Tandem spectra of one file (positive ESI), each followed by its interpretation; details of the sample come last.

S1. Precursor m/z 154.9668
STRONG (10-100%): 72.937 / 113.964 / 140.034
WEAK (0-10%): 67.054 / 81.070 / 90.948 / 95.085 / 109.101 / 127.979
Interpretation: Reads as inorganic or metal-containing ion. (p = 0.80). Retention time: 4.8 min.

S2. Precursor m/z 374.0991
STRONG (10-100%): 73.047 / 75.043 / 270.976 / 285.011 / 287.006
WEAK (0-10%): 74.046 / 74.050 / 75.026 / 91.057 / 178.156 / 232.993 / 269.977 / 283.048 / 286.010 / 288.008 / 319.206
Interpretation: Reads as metal adduct ion. (p = 0.53). Retention time: 4.9 min.

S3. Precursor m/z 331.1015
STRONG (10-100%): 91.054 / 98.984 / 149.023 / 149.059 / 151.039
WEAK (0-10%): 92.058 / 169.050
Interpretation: Best ion formula, uncertain: C14H19O9+. (p = 0.68). Retention time: 4.8 min.
Peak formulas, by exact mass: m/z 91.054 C7H7+; m/z 149.023 C8H5O3+; m/z 149.059 C9H9O2+; m/z 151.039 C8H7O3+; m/z 169.050 C8H9O4+

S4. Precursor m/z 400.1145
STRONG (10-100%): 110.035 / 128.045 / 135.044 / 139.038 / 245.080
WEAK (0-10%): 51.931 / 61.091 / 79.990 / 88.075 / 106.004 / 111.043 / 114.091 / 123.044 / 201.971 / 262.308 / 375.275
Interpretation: Low-mass fragments fit 123.044 C7H7O2+, 110.035 C4H4N3O+, 88.075 C4H10NO+. Tentative formulas, best first: C14H23N3NaO7S+ (score 0.11, explains 81%). Retention time: 4.7 min.

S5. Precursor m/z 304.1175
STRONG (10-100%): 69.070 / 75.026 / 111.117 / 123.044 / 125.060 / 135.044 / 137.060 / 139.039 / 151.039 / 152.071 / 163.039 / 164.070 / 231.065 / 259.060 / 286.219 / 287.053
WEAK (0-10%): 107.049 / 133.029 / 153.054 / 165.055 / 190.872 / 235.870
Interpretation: Best ion formula, uncertain: C16H18NO5+. (p = 0.89). Retention time: 4.7 min.
Peak formulas, by exact mass: m/z 69.070 C5H9+; m/z 107.049 C7H7O+; m/z 123.044 C7H7O2+; m/z 125.060 C7H9O2+; m/z 133.029 C8H5O2+; m/z 135.044 C8H7O2+; m/z 137.060 C8H9O2+; m/z 139.039 C7H7O3+; m/z 151.039 C8H7O3+; m/z 152.071 C8H10NO2+; m/z 153.054 C8H9O3+; m/z 163.039 C9H7O3+; m/z 164.070 C9H10NO2+; m/z 165.055 C9H9O3+; m/z 231.065 C13H11O4+ (C3H7NO lost); m/z 259.060 C14H11O5+ (C2H7N lost)

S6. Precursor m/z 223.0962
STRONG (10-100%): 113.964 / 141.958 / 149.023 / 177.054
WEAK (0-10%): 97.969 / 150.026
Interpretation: [M+H]+ of C12H14O4; probably Diethyl phthalate, CCOC(=O)c1ccccc1C(=O)OCC or a near isomer. Class: Benzene and substituted derivatives. (p = 0.82). Retention time: 5.0 min.
Possible structures for C12H14O4 [M+H]+ (probability): Diethyl phthalate, CCOC(=O)c1ccccc1C(=O)OCC (48%); none of these (52%)
Peak formulas, by exact mass: m/z 149.023 C8H5O3+ (C4H10O lost); m/z 177.054 C10H9O3+ (C2H6O lost)

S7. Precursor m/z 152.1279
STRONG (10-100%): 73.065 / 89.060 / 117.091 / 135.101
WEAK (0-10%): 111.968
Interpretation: [M+NH4]+ of C6H14O3; best candidate, uncertain: 2-(2-Ethoxyethoxy)ethanol, CCOCCOCCO. Class: Organooxygen compounds. (p = 0.50). Retention time: 4.7 min.
Possible structures for C6H14O3 [M+NH4]+ (probability): 2-(2-Ethoxyethoxy)ethanol, CCOCCOCCO (50%); none of these (50%)
Peak formulas, by exact mass: m/z 73.065 C4H9O+ (C2H9NO2 lost); m/z 89.060 C4H9O2+ (C2H9NO lost); m/z 117.091 C6H13O2+ (H2O + NH3 lost); m/z 135.101 C6H15O3+ (NH3 lost)

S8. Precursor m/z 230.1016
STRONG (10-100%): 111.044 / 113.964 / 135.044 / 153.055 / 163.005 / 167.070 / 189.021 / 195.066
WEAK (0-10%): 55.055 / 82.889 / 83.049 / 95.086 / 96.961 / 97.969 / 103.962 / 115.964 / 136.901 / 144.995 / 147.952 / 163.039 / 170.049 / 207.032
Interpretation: Best ion formula, uncertain: C10H16NO5+. (p = 0.60). Retention time: 4.8 min.
Possible structures for C10H12O5 [M+NH4]+ (probability): methyl (2R)-3-(3,4-dihydroxyphenyl)-2-hydroxypropanoate, COC(=O)C(O)Cc1ccc(O)c(O)c1 (14%); none of these (86%)
Peak formulas, by exact mass: m/z 55.055 C4H7+; m/z 83.049 C5H7O+; m/z 95.086 C7H11+; m/z 111.044 C6H7O2+; m/z 135.044 C8H7O2+ (C2H9NO3 lost); m/z 153.055 C8H9O3+ (C2H7NO2 lost); m/z 163.039 C9H7O3+ (CH9NO2 lost); m/z 167.070 C9H11O3+ (CH5NO2 lost); m/z 195.066 C10H11O4+ (H2O + NH3 lost)

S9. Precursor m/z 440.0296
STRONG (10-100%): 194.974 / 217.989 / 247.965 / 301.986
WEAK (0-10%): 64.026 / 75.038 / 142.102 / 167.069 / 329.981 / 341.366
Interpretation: Reads as inorganic or metal-containing ion. (p = 0.80). Retention time: 4.7 min.

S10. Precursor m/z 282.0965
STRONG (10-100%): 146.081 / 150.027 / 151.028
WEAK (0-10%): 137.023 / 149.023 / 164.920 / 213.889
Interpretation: Best ion formula, uncertain: C13H16NO6+. This scan alone may not settle the call. (p = 0.83). Retention time: 4.5 min.
Peak formulas, by exact mass: m/z 137.023 C7H5O3+; m/z 149.023 C8H5O3+

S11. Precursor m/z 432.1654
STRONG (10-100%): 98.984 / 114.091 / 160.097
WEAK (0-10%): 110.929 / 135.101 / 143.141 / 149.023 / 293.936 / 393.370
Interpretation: Low-mass fragments fit 160.097 C7H14NO3+, 135.101 C6H15O3+, 114.091 C6H12NO+. Retention time: 4.9 min.

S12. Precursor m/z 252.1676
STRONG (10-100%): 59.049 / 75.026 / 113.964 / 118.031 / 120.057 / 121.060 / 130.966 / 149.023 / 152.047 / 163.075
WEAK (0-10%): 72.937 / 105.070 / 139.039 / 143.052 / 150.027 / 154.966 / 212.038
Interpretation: Low-mass fragments fit 59.049 C3H7O+. Retention time: 4.8 min.

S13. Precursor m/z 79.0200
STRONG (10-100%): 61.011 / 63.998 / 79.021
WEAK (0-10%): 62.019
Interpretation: Composition C2H7OS+; not identified further. (p = 0.91). Retention time: 4.5 min.
Possible structures for C2H6OS [M+H]+ (probability): Dimethyl sulfoxide, C[S+](C)[O-] (15%); 2-Mercaptoethanol, OCCS (7%); methylsulfanyloxymethane, COSC (4%); C=S(C)O (4%); 1-sulfanylethanol, CC(O)S (4%); none of these (66%)
Peak formulas, by exact mass: m/z 61.011 C2H5S+ (H2O lost); m/z 79.021 C2H7OS+ precursor

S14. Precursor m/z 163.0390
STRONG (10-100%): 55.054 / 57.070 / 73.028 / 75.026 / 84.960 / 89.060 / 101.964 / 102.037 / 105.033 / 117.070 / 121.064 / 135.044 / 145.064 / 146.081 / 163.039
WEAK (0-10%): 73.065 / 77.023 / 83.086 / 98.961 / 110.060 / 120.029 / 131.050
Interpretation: Composition C9H7O3+; not identified further. Much of the strong signal is not assigned to this ion. Retention time: 4.5 min.

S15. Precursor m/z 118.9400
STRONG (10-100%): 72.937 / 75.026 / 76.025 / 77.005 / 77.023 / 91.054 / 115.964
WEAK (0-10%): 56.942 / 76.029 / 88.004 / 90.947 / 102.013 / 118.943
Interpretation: No annotation. Retention time: 4.8 min.

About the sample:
The study covers: Bacteria, Fungi
Mass spectrometer: Q Exactive Plus
Study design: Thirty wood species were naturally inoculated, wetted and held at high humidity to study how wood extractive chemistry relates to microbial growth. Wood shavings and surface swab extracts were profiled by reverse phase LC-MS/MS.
Method: reverse phase LC-MS/MS, Q Exactive Plus
Material: wood shavings extract
Extract: 50% methanol soak
Study: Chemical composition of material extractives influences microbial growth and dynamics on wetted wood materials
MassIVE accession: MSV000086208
